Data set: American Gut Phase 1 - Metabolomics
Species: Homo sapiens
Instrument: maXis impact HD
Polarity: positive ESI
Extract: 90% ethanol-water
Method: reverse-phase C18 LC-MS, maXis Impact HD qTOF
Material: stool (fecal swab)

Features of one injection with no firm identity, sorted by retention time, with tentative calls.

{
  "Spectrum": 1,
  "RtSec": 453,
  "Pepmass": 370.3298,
  "msms": [[86.096, 100, "C5H12N+"], [95.085, 11, "C7H11+"], [97.102, 5, "C7H13+"], [99.116, 8, "C7H15+"], [109.100, 6, "C8H13+"], [111.115, 7, "C8H15+"], [113.134, 5], [114.091, 6, "C6H12NO+"], [123.120, 16], [132.101, 86, "C6H14NO2+"], [133.105, 10], [137.125, 8], [183.122, 6], [217.986, 7], [245.215, 7], [255.107, 11], [283.262, 6, "C18H35O2+ (C4H9NO lost)"], [299.068, 7], [315.245, 4], [316.171, 5], [333.319, 6], [349.250, 5], [352.288, 7], [354.314, 5], [368.353, 7], [370.328, 51, "C22H44NO3+ (precursor)"]]
}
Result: Likely Leu-C16:0, CCCCCCCCCCCCCCCC(=O)NC(CC(C)C)C(=O)O or a close isomer (C22H43NO3, [M+H]+). Class: Carboxylic acids and derivatives.
Possible structures for C22H43NO3 [M+H]+ (probability): Leu-C16:0, CCCCCCCCCCCCCCCC(=O)NC(CC(C)C)C(=O)O, p=48%; N-Palmitoyl isoleucine, CCCCCCCCCCCCCCCC(=O)NC(C(=O)O)C(C)CC, p=3%; other, p=49%

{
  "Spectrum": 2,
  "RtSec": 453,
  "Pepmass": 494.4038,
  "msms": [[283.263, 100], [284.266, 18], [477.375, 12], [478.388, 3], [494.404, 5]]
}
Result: The ion is C26H56NO7+. Some main peaks are unassigned, so the spectrum may be mixed.

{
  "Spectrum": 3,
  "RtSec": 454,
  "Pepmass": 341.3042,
  "msms": [[81.069, 46, "C6H9+"], [82.072, 5], [83.087, 19], [84.084, 6], [85.100, 5, "C6H13+"], [93.069, 7, "C7H9+"], [95.047, 6], [95.085, 100, "C7H11+"], [97.100, 62, "C7H13+"], [101.057, 8], [109.101, 67, "C8H13+"], [110.103, 4], [111.117, 23, "C8H15+"], [123.116, 25, "C9H15+"], [125.130, 19, "C9H17+"], [137.132, 23, "C10H17+"], [151.150, 11], [153.158, 6], [165.160, 6], [167.184, 7], [263.276, 18], [264.277, 10], [281.282, 30, "C19H37O+ (C2H4O2 lost)"], [282.297, 5], [299.292, 8, "C19H39O2+ (C2H2O lost)"], [339.268, 6], [339.340, 5], [341.304, 15, "C21H41O3+ (precursor)"]]
}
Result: Ion C21H41O3+, likely [M+H]+ of C21H40O3; structure open.

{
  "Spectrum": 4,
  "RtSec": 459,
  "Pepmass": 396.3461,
  "msms": [[86.095, 63, "C5H12N+"], [87.100, 4], [132.101, 100, "C6H14NO2+"], [133.103, 4], [247.243, 3], [265.249, 3], [350.342, 9, "C23H44NO+ (CH2O2 lost)"], [351.341, 2], [378.338, 2], [396.346, 38, "C24H46NO3+ (precursor)"]]
}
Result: Ion C24H46NO3+, likely [M+H]+ of C24H45NO3; structure open. Class: Carboxylic acids and derivatives.

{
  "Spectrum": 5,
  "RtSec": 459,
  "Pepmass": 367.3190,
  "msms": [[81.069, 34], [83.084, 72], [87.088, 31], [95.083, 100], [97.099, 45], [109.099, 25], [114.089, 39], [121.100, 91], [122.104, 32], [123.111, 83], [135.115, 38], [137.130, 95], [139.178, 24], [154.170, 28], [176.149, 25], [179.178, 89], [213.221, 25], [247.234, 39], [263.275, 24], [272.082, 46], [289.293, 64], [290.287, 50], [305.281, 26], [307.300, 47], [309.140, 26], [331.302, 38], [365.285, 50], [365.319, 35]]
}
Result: Tentative composition C23H43O3+.

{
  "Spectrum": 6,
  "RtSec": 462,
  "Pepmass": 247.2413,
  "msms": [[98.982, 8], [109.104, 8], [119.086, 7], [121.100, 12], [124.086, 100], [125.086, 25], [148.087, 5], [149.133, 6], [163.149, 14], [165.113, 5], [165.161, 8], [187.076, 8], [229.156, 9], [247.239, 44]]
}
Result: Tentative composition C18H31+. This scan alone may not settle the call. Some main peaks are unassigned, so the spectrum may be mixed.

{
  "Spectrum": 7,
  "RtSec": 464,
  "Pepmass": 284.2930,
  "msms": [[81.070, 9, "C6H9+"], [83.085, 11, "C6H11+"], [85.100, 8, "C6H13+ (C12H25NO lost)"], [95.085, 12, "C7H11+ (C11H27NO lost)"], [97.063, 6, "C6H9O+ (C12H29N lost)"], [97.100, 16, "C7H13+ (C11H25NO lost)"], [107.086, 5, "C8H11+ (C10H27NO lost)"], [109.100, 5, "C8H13+ (C10H25NO lost)"], [111.079, 7, "C7H11O+ (C11H27N lost)"], [111.115, 7, "C8H15+ (C10H23NO lost)"], [121.100, 12, "C9H13+ (C9H25NO lost)"], [125.095, 11, "C8H13O+ (C10H25N lost)"], [129.090, 8], [135.117, 17, "C10H15+ (C8H23NO lost)"], [139.110, 8, "C9H15O+ (C9H23N lost)"], [143.105, 6], [149.132, 11, "C11H17+ (C7H21NO lost)"], [153.127, 9, "C10H17O+ (C8H21N lost)"], [157.121, 8], [163.144, 7], [167.141, 9], [181.156, 5], [209.187, 6], [213.182, 5], [247.241, 27], [265.252, 34], [266.253, 6], [284.294, 100, "C18H38NO+ (precursor)"]]
}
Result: Ion C18H38NO+, likely [M+H]+ of C18H37NO; structure open.

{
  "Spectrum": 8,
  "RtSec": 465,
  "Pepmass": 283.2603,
  "msms": [[81.070, 20, "C6H9+"], [83.084, 47, "C6H11+"], [85.101, 18, "C6H13+ (C12H22O2 lost)"], [95.084, 41, "C7H11+ (C11H24O2 lost)"], [97.101, 43, "C7H13+ (C11H22O2 lost)"], [107.084, 24, "C8H11+ (C10H24O2 lost)"], [111.078, 28, "C7H11O+ (C11H24O lost)"], [111.117, 17, "C8H15+ (C10H20O2 lost)"], [121.100, 59, "C9H13+ (C9H22O2 lost)"], [123.116, 24, "C9H15+ (C9H20O2 lost)"], [125.096, 37, "C8H13O+ (C10H22O lost)"], [129.089, 22, "C7H13O2+ (C11H22 lost)"], [135.115, 22, "C10H15+ (C8H20O2 lost)"], [139.110, 35, "C9H15O+ (C9H20O lost)"], [143.106, 20, "C8H15O2+ (C10H20 lost)"], [149.132, 39, "C11H17+ (C7H18O2 lost)"], [153.125, 33, "C10H17O+ (C8H18O lost)"], [163.148, 30], [167.145, 26], [171.136, 31, "C10H19O2+ (C8H16 lost)"], [181.158, 37, "C12H21O+ (C6H14O lost)"], [185.155, 18], [195.173, 32, "C13H23O+ (C5H12O lost)"], [247.242, 92, "C18H31+ (2 H2O lost)"], [248.247, 32], [265.254, 100], [266.254, 26], [283.261, 51, "C18H35O2+ (precursor)"]]
}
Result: The ion is C18H35O2+. Class: Fatty Acyls.

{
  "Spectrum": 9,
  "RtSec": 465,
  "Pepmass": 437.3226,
  "msms": [[87.045, 1], [98.983, 12], [113.057, 1, "C4H10NaO2+"], [119.884, 1], [120.090, 1], [123.115, 1], [129.070, 1, "C10H9+"], [133.090, 1], [161.093, 1, "C9H14NaO+"], [164.096, 1], [167.070, 1, "C9H11O3+"], [178.165, 1], [191.103, 1, "C10H16NaO2+"], [197.129, 1], [235.066, 1], [235.243, 1, "C17H31+"], [250.889, 1], [262.253, 1], [267.166, 1], [285.260, 1], [287.232, 1, "C18H32NaO+ (C6H14O4 lost)"], [293.280, 1], [311.292, 1, "C20H39O2+ (C4H7NaO3 lost)"], [379.183, 1], [417.338, 2], [427.104, 1], [435.298, 2], [437.322, 100, "C24H46NaO5+ (precursor)"]]
}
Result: Tentative composition C24H46NaO5+. Another ion of the same compound would help confirm this.

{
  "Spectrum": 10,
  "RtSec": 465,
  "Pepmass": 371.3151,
  "msms": [[81.068, 8], [89.064, 8], [93.067, 7], [107.081, 6], [109.101, 12, "C8H13+"], [135.117, 14, "C10H15+"], [147.113, 8], [161.137, 13], [175.119, 6], [177.162, 9, "C13H21+ (C9H22O4 lost)"], [178.181, 9], [198.188, 8], [205.195, 6], [247.236, 16], [265.250, 19, "C18H33O+ (C4H10O3 lost)"], [282.061, 7], [282.315, 9], [286.020, 9], [297.292, 9], [309.279, 100, "C20H37O2+ (C2H6O2 lost)"], [310.284, 19], [312.298, 7], [315.308, 7], [330.272, 8], [335.285, 9], [337.302, 7], [355.073, 14], [369.354, 32]]
}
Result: Tentative composition C22H43O4+.

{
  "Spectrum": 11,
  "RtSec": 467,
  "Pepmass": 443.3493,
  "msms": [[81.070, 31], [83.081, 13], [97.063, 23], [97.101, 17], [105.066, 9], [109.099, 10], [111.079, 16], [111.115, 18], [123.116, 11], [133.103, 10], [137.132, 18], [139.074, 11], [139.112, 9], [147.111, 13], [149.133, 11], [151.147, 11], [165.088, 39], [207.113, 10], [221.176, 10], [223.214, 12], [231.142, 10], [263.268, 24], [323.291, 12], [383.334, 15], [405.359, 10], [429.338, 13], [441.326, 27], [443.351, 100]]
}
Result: Tentative composition C29H47O3+. This scan alone may not settle the call.

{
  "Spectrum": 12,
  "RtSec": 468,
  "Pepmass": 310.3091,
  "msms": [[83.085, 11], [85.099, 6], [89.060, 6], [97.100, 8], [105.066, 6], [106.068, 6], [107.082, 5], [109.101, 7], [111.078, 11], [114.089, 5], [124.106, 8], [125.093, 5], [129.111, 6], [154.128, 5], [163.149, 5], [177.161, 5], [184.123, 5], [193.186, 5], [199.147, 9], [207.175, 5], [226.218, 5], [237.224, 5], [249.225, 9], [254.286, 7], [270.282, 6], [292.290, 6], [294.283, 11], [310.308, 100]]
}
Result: The ion is C20H40NO+. This scan alone may not settle the call.

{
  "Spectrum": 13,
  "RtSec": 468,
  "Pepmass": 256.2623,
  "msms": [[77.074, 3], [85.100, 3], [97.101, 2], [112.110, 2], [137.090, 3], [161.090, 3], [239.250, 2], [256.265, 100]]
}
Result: Ion C16H34NO+, likely [M+H]+ of C16H33NO; structure open.

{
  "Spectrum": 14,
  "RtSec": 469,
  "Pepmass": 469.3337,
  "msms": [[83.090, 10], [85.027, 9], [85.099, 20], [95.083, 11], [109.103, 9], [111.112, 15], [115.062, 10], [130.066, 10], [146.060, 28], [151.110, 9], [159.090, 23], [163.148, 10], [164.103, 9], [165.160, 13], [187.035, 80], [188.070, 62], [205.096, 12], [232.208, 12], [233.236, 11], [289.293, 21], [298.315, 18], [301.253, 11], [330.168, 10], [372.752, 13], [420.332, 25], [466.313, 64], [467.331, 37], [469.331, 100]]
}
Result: Tentative composition C30H45O4+. This scan alone may not settle the call. Some main peaks are unassigned, so the spectrum may be mixed.

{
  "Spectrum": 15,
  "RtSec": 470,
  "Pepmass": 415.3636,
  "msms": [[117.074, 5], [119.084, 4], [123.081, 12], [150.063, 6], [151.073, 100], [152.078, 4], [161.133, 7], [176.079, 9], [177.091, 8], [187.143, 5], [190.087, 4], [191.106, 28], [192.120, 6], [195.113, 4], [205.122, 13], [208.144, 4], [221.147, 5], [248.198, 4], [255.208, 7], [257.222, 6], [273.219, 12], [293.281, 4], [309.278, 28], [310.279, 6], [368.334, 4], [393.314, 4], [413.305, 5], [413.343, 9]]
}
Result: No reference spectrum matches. Formula: undetermined. Small ions: 161.133 C12H17+, 123.081 C8H11O+.

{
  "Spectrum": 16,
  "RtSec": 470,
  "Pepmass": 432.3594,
  "msms": [[83.086, 3], [86.102, 3], [98.960, 3], [98.982, 17], [116.968, 3], [122.075, 6], [125.095, 6, "C8H13O+"], [125.129, 3], [138.986, 3], [149.145, 3], [150.067, 11], [151.051, 3], [151.075, 27, "C9H11O2+"], [152.080, 8], [163.096, 6], [164.080, 3], [165.089, 3], [189.085, 3], [191.106, 23, "C12H15O2+"], [192.093, 3], [233.188, 3], [264.084, 3], [281.106, 3], [284.265, 5], [384.233, 3], [384.343, 6], [414.349, 100, "C26H44N3O+ (H2O lost)"], [415.352, 27]]
}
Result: Tentative composition C26H46N3O2+. This scan alone may not settle the call.

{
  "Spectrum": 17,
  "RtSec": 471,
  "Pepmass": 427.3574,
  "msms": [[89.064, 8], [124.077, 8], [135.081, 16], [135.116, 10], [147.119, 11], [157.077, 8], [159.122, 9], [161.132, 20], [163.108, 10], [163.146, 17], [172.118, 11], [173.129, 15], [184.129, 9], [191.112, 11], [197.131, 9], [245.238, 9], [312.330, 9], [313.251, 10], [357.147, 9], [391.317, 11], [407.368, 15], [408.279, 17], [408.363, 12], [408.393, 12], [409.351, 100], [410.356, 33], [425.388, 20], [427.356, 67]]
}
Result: Tentative composition C29H47O2+.

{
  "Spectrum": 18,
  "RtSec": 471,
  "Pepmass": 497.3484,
  "msms": [[87.046, 5], [88.046, 5], [89.058, 18], [124.082, 6], [133.084, 33], [139.148, 5, "C10H19+"], [155.101, 4], [159.100, 8, "C8H15O3+"], [171.136, 9, "C10H19O2+"], [177.109, 9], [213.087, 5], [221.141, 7], [227.198, 18, "C14H27O2+"], [260.184, 4], [282.168, 6], [311.255, 8], [311.294, 71, "C20H39O2+ (C6H11NaO5 lost)"], [312.295, 11], [315.303, 4], [359.270, 5], [375.260, 5], [377.332, 4], [425.280, 5], [494.313, 8], [494.567, 6], [495.320, 5], [495.417, 8], [497.343, 100, "C26H50NaO7+ (precursor)"]]
}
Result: Tentative composition C26H50NaO7+.

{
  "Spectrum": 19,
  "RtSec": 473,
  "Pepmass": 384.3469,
  "msms": [[79.052, 13, "C6H7+"], [81.067, 6], [83.073, 6], [95.086, 19, "C7H11+"], [109.097, 10], [118.085, 100, "C5H12NO2+"], [121.099, 6, "C9H13+"], [123.115, 6, "C9H15+"], [125.135, 8], [127.110, 7, "C8H15O+"], [135.115, 7, "C10H15+"], [165.156, 11], [172.143, 7], [176.110, 8], [231.210, 5], [263.273, 6, "C19H35+ (C4H11NO3 lost)"], [264.271, 8], [265.250, 8, "C18H33O+ (C5H13NO2 lost)"], [273.227, 8], [289.291, 8], [307.296, 7, "C21H39O+ (C2H7NO2 lost)"], [319.134, 5], [338.337, 28, "C22H44NO+ (CH2O2 lost)"], [339.347, 14], [364.314, 8], [367.325, 12], [382.345, 12], [384.345, 22, "C23H46NO3+ (precursor)"]]
}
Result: Ion C23H46NO3+, likely [M+H]+ of C23H45NO3; structure open. Class: Carboxylic acids and derivatives.
Possible structures for C23H45NO3 [M+H]+ (probability): N-Stearoyl valine, CCCCCCCCCCCCCCCCCC(=O)NC(C(=O)O)C(C)C, p=20%; 2-(octadecanoylamino)pentanoic acid, CCCCCCCCCCCCCCCCCC(=O)NC(CCC)C(=O)O, p=11%; other, p=69%
